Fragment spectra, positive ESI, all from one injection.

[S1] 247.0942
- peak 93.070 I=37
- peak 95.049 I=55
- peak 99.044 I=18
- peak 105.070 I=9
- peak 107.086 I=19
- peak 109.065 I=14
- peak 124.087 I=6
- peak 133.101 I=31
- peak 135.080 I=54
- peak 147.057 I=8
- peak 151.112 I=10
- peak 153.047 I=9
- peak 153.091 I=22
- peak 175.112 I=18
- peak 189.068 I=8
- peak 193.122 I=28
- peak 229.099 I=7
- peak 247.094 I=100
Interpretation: Fragment formulas: 153.091 C9H13O2+, 135.080 C9H11O+, 133.101 C10H13+, 107.086 C8H11+, 95.049 C6H7O+, 93.070 C7H9+. C12H16NaO4+; most likely C12H16O4 as [M+Na]+. No structure assigned. (p = 0.84). RT = 411 s

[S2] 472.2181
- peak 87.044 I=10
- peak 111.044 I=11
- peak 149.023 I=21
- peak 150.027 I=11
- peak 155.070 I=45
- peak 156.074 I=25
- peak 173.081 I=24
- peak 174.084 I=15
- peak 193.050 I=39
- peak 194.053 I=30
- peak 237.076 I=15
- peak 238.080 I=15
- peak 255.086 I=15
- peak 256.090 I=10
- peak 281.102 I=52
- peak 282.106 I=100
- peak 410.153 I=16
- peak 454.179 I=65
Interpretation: Main product ions: 281.102 C14H17O6+, 155.070 C8H11O3+. C22H34NO10+; most likely C22H30O10 as [M+NH4]+. No structure assigned. RT = 413 s

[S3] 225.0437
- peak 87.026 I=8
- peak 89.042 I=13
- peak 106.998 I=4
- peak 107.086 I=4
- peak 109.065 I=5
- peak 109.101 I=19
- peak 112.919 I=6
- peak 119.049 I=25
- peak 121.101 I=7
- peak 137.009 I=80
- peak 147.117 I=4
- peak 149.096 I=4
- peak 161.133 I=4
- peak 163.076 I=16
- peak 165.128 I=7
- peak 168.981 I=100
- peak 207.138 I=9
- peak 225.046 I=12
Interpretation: Neutral losses: C4H8 to 168.981. Candidate ion formulas, none certain: C8H9N4O2S+ 0.09. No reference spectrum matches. RT = 414 s

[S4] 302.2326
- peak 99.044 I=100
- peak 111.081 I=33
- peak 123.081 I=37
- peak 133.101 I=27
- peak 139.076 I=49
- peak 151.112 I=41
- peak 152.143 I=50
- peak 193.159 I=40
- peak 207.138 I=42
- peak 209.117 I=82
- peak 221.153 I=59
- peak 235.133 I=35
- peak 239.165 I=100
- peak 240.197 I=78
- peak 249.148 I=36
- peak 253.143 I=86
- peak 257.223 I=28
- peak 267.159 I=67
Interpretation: Peaks explained: 239.165 C14H23O3+, 99.044 C5H7O2+. Ion formula probably C16H32NO4+. (p = 0.63). RT = 422 s

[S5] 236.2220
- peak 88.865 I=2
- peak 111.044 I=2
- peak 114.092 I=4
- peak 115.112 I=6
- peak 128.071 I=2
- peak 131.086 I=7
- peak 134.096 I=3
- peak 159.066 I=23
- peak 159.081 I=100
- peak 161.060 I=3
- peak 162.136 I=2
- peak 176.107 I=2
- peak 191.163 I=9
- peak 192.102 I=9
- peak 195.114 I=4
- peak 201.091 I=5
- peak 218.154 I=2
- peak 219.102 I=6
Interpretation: No confident formula. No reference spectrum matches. RT = 423 s

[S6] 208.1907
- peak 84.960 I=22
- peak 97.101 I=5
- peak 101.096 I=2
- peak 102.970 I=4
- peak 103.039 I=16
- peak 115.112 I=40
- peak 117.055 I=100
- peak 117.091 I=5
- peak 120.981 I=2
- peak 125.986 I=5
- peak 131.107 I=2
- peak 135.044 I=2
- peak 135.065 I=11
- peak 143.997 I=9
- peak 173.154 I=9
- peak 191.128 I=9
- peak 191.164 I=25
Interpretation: Neutral losses: NH3 to 191.164. Assigned ions: 191.164 C10H23O3+, 173.154 C10H21O2+, 115.112 C7H15O+. C10H26NO3+; most likely C10H22O3 as [M+NH4]+. No structure assigned. Much of the strong signal is not assigned to this ion. RT = 423 s

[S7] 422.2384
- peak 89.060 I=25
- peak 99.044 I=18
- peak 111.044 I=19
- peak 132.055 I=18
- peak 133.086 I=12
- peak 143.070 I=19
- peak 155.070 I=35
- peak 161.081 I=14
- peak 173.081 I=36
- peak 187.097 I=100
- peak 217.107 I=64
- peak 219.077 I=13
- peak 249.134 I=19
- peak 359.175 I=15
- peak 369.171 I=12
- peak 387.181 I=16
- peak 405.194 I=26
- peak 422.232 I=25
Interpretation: C19H36NO9+; most likely C19H32O9 as [M+NH4]+. No structure assigned. A better scan would help confirm this. (p = 0.89). RT = 424 s

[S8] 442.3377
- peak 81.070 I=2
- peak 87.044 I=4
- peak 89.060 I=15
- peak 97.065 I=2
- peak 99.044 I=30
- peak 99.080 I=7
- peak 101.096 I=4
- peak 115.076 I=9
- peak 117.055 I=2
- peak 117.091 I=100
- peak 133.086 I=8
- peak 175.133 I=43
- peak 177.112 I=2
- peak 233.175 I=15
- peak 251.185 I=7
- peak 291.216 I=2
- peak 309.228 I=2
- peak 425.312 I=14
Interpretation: Neutral losses: NH3 to 425.312. Fragments: 425.312 C21H45O8+, 233.175 C12H25O4+, 175.133 C9H19O3+, 117.091 C6H13O2+, 99.044 C5H7O2+, 89.060 C4H9O2+. Likely PPG (7), CC(O)COC(C)COC(C)COC(C)COC(C)COC(C)COC(C)CO (C21H44O8, [M+NH4]+). Class: Organooxygen compounds. (p = 0.74). RT = 425 s.
Candidates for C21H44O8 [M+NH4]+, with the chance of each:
- PPG (7), CC(O)COC(C)COC(C)COC(C)COC(C)COC(C)COC(C)CO (74%)
- CC(O)COCC(C)OCC(C)OCC(C)OCC(C)OCC(C)OCC(C)O (4%)
- not listed (22%)

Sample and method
Source given for the study: environmental samples
Mass spectrometer: Q Exactive
Sample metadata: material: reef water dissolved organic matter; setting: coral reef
Dataset: Moorea2021 Diel PearlJam Recharge
Tags: Coral reefs, DOM
Accession: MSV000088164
